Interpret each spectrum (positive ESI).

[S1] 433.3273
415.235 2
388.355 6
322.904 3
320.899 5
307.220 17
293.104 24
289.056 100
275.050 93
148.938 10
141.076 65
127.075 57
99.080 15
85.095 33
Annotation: Low-mass fragments fit 141.076 C5H9N4O+, 127.075 C7H11O2+, 99.080 C6H11O+. No formula scored well. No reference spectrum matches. tR 2465 s.

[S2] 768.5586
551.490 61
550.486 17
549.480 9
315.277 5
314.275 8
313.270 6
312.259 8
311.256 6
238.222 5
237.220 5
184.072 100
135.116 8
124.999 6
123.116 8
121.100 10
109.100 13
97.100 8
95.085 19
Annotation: Low-mass fragments fit 135.116 C10H15+, 123.116 C9H15+, 121.100 C9H13+, 109.100 C8H13+, 97.100 C7H13+, 95.085 C7H11+. No formula scored well. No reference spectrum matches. tR 2526 s.

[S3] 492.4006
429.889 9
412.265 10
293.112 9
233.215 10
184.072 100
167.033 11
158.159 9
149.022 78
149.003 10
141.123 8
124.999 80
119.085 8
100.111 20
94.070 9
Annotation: Low-mass fragments fit 119.085 C9H11+, 100.111 C6H14N+. No formula scored well. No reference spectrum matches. tR 2539 s.

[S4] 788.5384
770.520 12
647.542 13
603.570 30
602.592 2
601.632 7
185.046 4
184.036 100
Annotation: Tentatively the lipid PS 36:2 (C42H78NO10P, [M+H]+). This scan alone may not settle the call. tR 2569 s.
Annotated peaks: 184.036 C4H11NO5P+

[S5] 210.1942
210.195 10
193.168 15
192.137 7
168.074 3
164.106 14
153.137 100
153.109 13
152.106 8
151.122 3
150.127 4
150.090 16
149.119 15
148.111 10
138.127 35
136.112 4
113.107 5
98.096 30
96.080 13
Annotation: Likely formula C12H23N3 ([M+H]+, ion C12H24N3+). tR 2623 s.
Annotated peaks: 210.195 C12H24N3+ (precursor); 193.168 C12H21N2+ loss of NH3; 153.137 C9H17N2+ loss of C3H7N; 149.119 C10H15N+•; 138.127 C9H16N+ loss of C3H8N2; 136.112 C9H14N+ loss of C3H10N2; 113.107 C6H13N2+ loss of C6H11N; 98.096 C6H12N+; 96.080 C6H10N+

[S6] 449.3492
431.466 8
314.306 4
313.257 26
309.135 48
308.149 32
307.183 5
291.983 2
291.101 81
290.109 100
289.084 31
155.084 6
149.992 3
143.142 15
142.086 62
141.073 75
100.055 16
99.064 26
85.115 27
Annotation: Low-mass fragments fit 155.084 C12H11+, 143.142 C9H19O+. No formula scored well. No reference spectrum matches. tR 2659 s.

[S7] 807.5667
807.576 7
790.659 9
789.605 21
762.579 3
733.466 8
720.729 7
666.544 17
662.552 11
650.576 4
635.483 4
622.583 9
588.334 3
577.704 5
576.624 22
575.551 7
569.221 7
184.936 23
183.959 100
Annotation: Tentative composition C48H80NaO8+. tR 2660 s.
Annotated peaks: 807.576 C48H80NaO8+ (precursor); 575.551 C42H71+; 183.959 C4HNaO7+•

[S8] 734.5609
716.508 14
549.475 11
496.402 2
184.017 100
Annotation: Tentative composition C44H81NO3PS+. tR 2678 s.

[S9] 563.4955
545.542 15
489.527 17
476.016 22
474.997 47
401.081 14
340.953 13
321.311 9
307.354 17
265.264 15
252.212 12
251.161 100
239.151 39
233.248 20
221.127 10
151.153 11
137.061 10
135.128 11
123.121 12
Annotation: Tentative composition C34H68NaO4+. tR 2724 s.

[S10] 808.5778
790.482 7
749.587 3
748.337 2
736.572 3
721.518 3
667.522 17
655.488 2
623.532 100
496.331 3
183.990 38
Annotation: Tentative composition C46H83NO8P+. tR 2740 s.
Annotated peaks: 667.522 C36H76O8P+; 623.532 C35H76O6P+; 183.990 C7H5O4P+•

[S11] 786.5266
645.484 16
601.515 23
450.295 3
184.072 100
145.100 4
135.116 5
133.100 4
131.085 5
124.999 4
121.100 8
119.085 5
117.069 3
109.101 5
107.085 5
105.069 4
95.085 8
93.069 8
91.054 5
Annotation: Low-mass fragments fit 135.116 C10H15+, 121.100 C9H13+, 109.101 C8H13+, 107.085 C8H11+, 95.085 C7H11+, 93.069 C7H9+, 91.054 C7H7+. No formula scored well. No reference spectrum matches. tR 2771 s.

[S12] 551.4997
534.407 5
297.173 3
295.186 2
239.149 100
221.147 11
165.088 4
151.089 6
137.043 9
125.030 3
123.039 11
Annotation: Tentative composition C36H63N4+. tR 2810 s.

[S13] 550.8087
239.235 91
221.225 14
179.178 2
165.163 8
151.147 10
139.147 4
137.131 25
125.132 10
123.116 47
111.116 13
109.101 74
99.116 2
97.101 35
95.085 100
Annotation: Low-mass fragments fit 165.163 C12H21+, 151.147 C11H19+, 137.131 C10H17+, 125.132 C9H17+, 123.116 C9H15+, 111.116 C8H15+, 109.101 C8H13+, 97.101 C7H13+, 95.085 C7H11+. No formula scored well. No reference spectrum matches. tR 2828 s.

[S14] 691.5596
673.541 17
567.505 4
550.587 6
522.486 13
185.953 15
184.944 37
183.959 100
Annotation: Reads as inorganic or metal-containing ion. tR 2846 s.

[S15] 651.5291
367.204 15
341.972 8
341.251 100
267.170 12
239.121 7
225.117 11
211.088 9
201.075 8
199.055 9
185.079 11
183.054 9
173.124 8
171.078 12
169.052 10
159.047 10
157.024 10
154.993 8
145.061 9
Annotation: Composition C43H71O4+; not identified further. This scan alone may not settle the call. tR 2895 s.

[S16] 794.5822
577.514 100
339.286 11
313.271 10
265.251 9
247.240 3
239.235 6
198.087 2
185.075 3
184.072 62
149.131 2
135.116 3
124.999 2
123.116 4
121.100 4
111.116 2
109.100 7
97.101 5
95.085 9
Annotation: Low-mass fragments fit 109.100 C8H13+, 97.101 C7H13+, 95.085 C7H11+. No formula scored well. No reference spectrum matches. tR 2900 s.

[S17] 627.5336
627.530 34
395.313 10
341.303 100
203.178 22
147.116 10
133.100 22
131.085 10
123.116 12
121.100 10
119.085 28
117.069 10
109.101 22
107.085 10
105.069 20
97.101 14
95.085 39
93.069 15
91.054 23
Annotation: Low-mass fragments fit 147.116 C11H15+, 133.100 C10H13+, 131.085 C10H11+, 123.116 C9H15+, 121.100 C9H13+, 119.085 C9H11+, 117.069 C9H9+, 109.101 C8H13+, 107.085 C8H11+, 105.069 C8H9+, 97.101 C7H13+, 95.085 C7H11+, 93.069 C7H9+, 91.054 C7H7+. Commonly read as 91.054 (benzyl or tropylium), though other structures fit. Formula candidates: C38H75O4S+, score 0.10. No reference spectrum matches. tR 2975 s.

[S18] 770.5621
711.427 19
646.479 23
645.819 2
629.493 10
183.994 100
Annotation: Probably PE 38:3, C43H80NO8P, as [M+H]+. tR 3075 s.

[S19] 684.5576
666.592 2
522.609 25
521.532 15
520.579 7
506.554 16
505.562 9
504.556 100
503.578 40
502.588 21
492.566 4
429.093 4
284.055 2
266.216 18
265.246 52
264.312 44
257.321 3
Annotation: Reads as inorganic or metal-containing ion. tR 3109 s.

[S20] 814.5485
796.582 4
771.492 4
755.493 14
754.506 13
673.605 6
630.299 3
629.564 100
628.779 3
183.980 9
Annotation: Tentative composition C44H81NO10P+. This scan alone may not settle the call. tR 3218 s.

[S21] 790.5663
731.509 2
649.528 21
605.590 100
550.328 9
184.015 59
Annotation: Tentative composition C46H81NO7P+. tR 3240 s.

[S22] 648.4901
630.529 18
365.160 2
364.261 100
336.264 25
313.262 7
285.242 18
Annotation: Composition C35H71NO7P+; not identified further. This scan alone may not settle the call. tR 3241 s.

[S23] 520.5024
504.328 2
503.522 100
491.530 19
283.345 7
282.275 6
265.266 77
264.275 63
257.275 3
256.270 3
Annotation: Composition C34H66NO2+; not identified further. This scan alone may not settle the call. Much of the strong signal is not assigned to this ion. tR 3311 s.

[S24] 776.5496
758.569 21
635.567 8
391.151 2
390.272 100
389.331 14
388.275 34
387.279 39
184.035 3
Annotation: Composition C45H79NO7P+; not identified further. tR 3332 s.

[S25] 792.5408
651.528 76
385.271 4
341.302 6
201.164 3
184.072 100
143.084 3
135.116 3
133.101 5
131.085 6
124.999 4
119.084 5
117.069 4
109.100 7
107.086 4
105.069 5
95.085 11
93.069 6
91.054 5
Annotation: Low-mass fragments fit 131.085 C10H11+, 119.084 C9H11+, 109.100 C8H13+, 95.085 C7H11+, 93.069 C7H9+, 91.054 C7H7+. No formula scored well. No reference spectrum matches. tR 3339 s.

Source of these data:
Species: Mus musculus
This injection: material: lung; method: LC-MS/MS lipidomics, HSS T3 column, Velos Orbitrap, positive mode; strain: C57BL/6J
Dataset: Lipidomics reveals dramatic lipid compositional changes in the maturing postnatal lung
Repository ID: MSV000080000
